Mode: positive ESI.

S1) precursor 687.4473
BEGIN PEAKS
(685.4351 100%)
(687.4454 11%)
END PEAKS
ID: Ranked ion formulas (unconfirmed): C40H63O9+ (71% of fragment height). Eluted at 6.4 min.

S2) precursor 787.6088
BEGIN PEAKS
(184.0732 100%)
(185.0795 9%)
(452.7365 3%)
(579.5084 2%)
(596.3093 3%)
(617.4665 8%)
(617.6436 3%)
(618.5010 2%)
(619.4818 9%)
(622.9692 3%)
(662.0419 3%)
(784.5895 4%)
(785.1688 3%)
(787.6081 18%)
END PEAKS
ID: Tentative composition C44H85NO8P+. What was isolated is the M+1 isotope of that ion. Estimated probability 0.59. Eluted at 5.8 min.

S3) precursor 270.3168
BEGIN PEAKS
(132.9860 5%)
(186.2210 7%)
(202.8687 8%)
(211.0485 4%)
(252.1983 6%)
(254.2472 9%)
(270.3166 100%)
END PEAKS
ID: Tentative composition C18H40N+. Eluted at 7.0 min.

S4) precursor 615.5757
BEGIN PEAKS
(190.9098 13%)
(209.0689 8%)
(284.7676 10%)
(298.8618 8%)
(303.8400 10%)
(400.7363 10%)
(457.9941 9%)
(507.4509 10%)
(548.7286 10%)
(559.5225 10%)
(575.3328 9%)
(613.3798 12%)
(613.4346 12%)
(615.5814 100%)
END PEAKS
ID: Tentative composition C38H76N2NaO2+. This ion alone may not settle the call. Eluted at 6.2 min.

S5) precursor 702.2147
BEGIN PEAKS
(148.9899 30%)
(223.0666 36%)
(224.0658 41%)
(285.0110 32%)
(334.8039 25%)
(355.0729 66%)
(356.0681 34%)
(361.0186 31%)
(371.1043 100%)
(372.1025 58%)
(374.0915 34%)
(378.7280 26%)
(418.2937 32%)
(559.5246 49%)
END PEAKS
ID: Likely siloxane background ion. This scan alone may not settle the call. Estimated probability 0.92. Eluted at 6.1 min.

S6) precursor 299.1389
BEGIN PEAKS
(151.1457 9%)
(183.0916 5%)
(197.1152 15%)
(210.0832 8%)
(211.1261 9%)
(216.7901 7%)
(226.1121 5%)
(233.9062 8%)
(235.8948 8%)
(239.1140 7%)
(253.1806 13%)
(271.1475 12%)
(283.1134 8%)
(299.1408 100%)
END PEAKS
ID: Tentative composition C17H19N2O3+. This scan alone may not settle the call. Eluted at 5.8 min.

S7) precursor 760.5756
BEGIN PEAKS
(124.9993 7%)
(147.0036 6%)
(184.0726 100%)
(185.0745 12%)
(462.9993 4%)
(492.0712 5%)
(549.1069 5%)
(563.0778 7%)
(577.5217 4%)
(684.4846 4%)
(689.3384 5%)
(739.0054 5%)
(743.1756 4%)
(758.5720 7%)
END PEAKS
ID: Tentatively the lipid PC 34:2 (C42H80NO8P, [M+H]+). What was isolated is the M+2 isotope of that ion. Estimated probability 0.65. Eluted at 5.9 min.

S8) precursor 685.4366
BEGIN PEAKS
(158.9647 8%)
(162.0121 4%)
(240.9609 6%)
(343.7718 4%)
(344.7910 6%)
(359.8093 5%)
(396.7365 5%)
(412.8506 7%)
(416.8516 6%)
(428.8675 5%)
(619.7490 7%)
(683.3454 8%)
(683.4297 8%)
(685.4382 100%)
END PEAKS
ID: Likely siloxane background ion. This scan alone may not settle the call. Estimated probability 0.93. Eluted at 7.2 min.

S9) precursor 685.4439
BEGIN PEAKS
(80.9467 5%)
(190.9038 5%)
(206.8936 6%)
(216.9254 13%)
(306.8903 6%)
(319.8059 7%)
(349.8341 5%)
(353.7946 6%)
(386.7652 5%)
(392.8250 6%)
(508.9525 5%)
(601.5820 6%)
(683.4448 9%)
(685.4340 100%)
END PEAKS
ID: Likely siloxane background ion. This scan alone may not settle the call. Estimated probability 0.82. Eluted at 7.2 min.

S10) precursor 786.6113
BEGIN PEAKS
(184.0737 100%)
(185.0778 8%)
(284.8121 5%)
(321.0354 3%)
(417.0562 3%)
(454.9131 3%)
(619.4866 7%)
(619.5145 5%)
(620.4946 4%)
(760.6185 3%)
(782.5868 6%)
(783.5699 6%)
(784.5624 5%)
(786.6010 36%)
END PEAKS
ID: The ion is C44H85NO8P+. Likely class: Glycerophospholipids. This scan alone may not settle the call. Estimated probability 0.94. Eluted at 6.0 min.

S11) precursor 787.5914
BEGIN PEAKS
(104.1048 3%)
(184.0733 100%) [C5H15NO4P+]
(184.1178 2%)
(185.0786 12%)
(284.8128 6%)
(359.2154 3%)
(504.6894 4%)
(559.5273 3%)
(617.4733 2%)
(619.4834 6%)
(619.5526 4%)
(784.6262 3%)
(785.3960 3%)
(787.5972 19%) [precursor]
END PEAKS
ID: Tentative composition C43H84N2O8P+. Eluted at 6.1 min.

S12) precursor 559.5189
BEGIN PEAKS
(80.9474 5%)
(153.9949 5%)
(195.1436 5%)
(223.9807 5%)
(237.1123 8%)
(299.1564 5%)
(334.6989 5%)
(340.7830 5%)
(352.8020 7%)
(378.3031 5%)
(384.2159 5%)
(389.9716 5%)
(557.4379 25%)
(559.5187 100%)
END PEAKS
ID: Tentative composition C34H68N2NaO2+. This ion alone may not settle the call. Eluted at 6.0 min.

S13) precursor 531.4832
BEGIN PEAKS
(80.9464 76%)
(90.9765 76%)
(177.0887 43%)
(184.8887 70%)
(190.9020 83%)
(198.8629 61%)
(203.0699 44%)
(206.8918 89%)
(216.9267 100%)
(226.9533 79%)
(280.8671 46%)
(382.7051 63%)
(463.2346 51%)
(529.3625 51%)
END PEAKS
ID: The ion is C32H64N2NaO2+. This ion alone may not settle the call. Eluted at 7.1 min.

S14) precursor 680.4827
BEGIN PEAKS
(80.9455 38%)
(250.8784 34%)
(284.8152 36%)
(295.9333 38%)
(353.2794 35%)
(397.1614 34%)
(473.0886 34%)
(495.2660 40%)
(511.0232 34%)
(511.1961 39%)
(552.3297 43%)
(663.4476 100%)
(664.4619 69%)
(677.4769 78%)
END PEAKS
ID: Tentative composition C42H67NO4P+. This scan alone may not settle the call. Some main peaks are unassigned, so the spectrum may be mixed. Eluted at 6.2 min.

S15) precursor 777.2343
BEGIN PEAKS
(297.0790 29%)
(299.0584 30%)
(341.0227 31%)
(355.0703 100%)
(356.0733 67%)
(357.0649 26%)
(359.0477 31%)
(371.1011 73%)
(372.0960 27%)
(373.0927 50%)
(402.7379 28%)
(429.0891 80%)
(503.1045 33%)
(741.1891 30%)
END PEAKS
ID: Likely siloxane background ion. This scan alone may not settle the call. Estimated probability 0.93. Eluted at 6.4 min.

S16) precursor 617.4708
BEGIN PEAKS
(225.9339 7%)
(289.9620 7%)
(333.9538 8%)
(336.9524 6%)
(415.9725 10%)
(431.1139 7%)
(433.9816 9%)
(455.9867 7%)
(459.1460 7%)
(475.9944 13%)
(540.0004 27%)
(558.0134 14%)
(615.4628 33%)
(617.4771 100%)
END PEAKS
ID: Tentative composition C36H66NaO6+. This scan alone may not settle the call. Eluted at 5.7 min.

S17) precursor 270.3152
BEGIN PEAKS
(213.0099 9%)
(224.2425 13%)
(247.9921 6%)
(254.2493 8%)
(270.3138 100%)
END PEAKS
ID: Tentative composition C18H40N+. Eluted at 6.4 min.

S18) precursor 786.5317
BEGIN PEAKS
(124.0848 35%)
(125.0868 7%)
(184.0738 100%)
(190.9056 9%)
(437.7409 7%)
(477.7775 7%)
(518.4313 8%) [C29H61NO4P+]
(607.4091 11%) [C35H60O6P+]
(619.5306 7%) [C39H71O5+]
(664.4512 10%)
(721.0778 7%)
(771.7697 7%)
(782.5699 7%)
(783.5701 9%)
END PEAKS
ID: Tentative composition C42H77NO10P+. This scan alone may not settle the call. Estimated probability 0.76. Eluted at 6.3 min.

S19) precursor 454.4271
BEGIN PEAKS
(113.1327 6%) [C8H17+]
(121.0125 7%)
(150.1053 6%)
(166.1242 27%) [C10H16NO+]
(167.1268 7%)
(184.1318 21%) [C10H18NO2+]
(184.8910 6%)
(270.3110 22%)
(408.4204 12%) [C27H54NO+ (loss of CH2O2)]
(415.2799 7%)
(436.4152 100%) [C28H54NO2+ (loss of H2O)]
(437.4171 18%)
(438.4246 10%)
(454.4259 44%) [precursor]
END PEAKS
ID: Tentative composition C28H56NO3+. Estimated probability 0.83. Eluted at 5.9 min.

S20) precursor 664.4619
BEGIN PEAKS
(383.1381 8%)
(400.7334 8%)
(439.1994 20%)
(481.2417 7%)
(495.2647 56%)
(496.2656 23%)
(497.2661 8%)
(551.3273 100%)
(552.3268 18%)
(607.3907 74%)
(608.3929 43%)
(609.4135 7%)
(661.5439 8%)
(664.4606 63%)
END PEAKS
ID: Tentative composition C42H64O4P+. What was isolated is the M+1 isotope of that ion. Estimated probability 0.58. Eluted at 6.4 min.

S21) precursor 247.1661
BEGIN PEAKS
(124.0874 100%) [C6H10N3+]
(125.0903 15%)
(149.0883 5%)
(153.9789 6%)
(176.8548 8%)
(189.0039 4%)
(190.1200 5%)
(206.1424 11%) [C10H16N5+ (loss of C2H3N)]
(222.8645 5%)
(224.8628 7%)
(230.1336 4%)
(235.8804 5%)
(235.9076 3%)
(247.1685 8%) [precursor]
END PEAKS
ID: The ion is C12H19N6+. This scan alone may not settle the call. Estimated probability 0.97. Eluted at 6.7 min.

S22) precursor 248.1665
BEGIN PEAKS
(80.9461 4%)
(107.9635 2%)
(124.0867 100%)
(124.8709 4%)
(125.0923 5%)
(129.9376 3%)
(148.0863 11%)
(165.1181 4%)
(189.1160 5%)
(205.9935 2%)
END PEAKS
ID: Ranked ion formulas (unconfirmed): C15H22NO2+ (39% of fragment height). Eluted at 6.9 min.

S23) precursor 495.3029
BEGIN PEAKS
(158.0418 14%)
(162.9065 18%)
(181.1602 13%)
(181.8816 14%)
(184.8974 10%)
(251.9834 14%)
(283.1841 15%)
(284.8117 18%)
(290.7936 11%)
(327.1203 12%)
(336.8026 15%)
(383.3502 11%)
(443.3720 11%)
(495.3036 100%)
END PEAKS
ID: Tentative composition C29H45NaO3P+. This ion alone may not settle the call. Some main peaks are unassigned, so the spectrum may be mixed. Eluted at 5.9 min.

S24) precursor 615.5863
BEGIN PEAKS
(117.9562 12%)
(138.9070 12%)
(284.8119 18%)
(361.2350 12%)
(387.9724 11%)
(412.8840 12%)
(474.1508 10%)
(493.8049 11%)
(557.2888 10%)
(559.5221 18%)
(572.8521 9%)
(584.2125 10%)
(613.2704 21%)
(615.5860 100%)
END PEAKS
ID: Tentative composition C38H76N2NaO2+. This ion alone may not settle the call. Eluted at 6.2 min.

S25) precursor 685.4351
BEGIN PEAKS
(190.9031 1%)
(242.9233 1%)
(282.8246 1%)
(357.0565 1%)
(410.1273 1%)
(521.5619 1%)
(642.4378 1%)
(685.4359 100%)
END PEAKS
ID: The ion is C42H63NaO4P+. This ion alone may not settle the call. Eluted at 6.3 min.

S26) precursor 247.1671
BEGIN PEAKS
(80.9460 4%)
(120.9661 3%)
(124.0871 100%) [C6H10N3+]
(125.0892 12%)
(148.0904 8%)
(206.1429 7%)
(207.1416 4%)
(218.8915 3%)
(237.8794 2%)
(247.1652 13%) [precursor]
END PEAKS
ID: Tentative composition C12H19N6+. This scan alone may not settle the call. Estimated probability 0.90. Eluted at 6.0 min.

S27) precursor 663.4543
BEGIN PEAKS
(282.8196 15%)
(327.0815 22%)
(383.1474 12%)
(439.1997 20%) [C26H32O4P+]
(492.9878 11%)
(495.2701 91%) [C30H40O4P+]
(496.2628 37%)
(497.2732 14%)
(551.2781 13%)
(551.3320 80%) [C34H48O4P+]
(552.3278 20%)
(607.3900 100%) [C38H56O4P+ (loss of C4H8)]
(608.3967 52%)
(663.4481 84%) [precursor]
END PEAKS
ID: [M+H]+ of C42H63O4P; best candidate, uncertain: Tris(2,4-di-tert-butylphenyl)phosphate, CC(C)(C)c1ccc(OP(=O)(Oc2ccc(C(C)(C)C)cc2C(C)(C)C)Oc2ccc(C(C)(C)C)cc2C(C)(C)C)c(C(C)(C)C)c1. Likely class: Organic phosphoric acids and derivatives. Estimated probability 0.52. Eluted at 6.3 min.
Structure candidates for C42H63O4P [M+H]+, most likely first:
  Tris(2,4-di-tert-butylphenyl)phosphate, CC(C)(C)c1ccc(OP(=O)(Oc2ccc(C(C)(C)C)cc2C(C)(C)C)Oc2ccc(C(C)(C)C)cc2C(C)(C)C)c(C(C)(C)C)c1 52%
  tris(2,6-ditert-butylphenyl) phosphate, CC(C)(C)c1cccc(C(C)(C)C)c1OP(=O)(Oc1c(C(C)(C)C)cccc1C(C)(C)C)Oc1c(C(C)(C)C)cccc1C(C)(C)C 7%
  other 41%

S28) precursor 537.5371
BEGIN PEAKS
(165.1650 7%) [C12H21+]
(184.8894 8%)
(198.8622 5%)
(225.0890 4%)
(281.2984 37%) [C18H37N2+]
(282.2807 100%) [C18H36NO+]
(283.2809 21%)
(299.3057 61%) [C18H39N2O+]
(300.3097 17%)
(370.8252 5%)
(489.8134 6%)
(519.5271 5%) [C34H67N2O+ (loss of H2O)]
(535.4245 5%)
(537.5418 85%) [precursor]
END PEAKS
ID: [M+H]+ of C34H68N2O2; a weak lead is N-[2-(hexadecanoylamino)ethyl]hexadecanamide, CCCCCCCCCCCCCCCC(=O)NCCNC(=O)CCCCCCCCCCCCCCC or something close to it. Likely class: Fatty Acyls. Estimated probability 0.64. Eluted at 6.1 min.
Structure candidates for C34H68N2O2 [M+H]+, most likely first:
  N-[2-(hexadecanoylamino)ethyl]hexadecanamide, CCCCCCCCCCCCCCCC(=O)NCCNC(=O)CCCCCCCCCCCCCCC 64%
  other 36%

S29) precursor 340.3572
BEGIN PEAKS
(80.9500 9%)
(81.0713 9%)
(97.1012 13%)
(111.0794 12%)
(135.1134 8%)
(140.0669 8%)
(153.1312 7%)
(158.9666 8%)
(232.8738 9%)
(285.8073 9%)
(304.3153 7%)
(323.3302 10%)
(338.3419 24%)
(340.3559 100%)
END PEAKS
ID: Tentative composition C22H46NO+. This scan alone may not settle the call. Eluted at 6.3 min.

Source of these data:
Source: Homo sapiens
MS platform: maXis
Preparation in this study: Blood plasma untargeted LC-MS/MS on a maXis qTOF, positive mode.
Clinical group: before antibiotics
Time: 060 min after dosing
Method: LC-MS/MS positive mode maXis
Treatment: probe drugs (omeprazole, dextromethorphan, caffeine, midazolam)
Material: blood plasma
Dataset: INN - Drug Metabolism Blood
Accession: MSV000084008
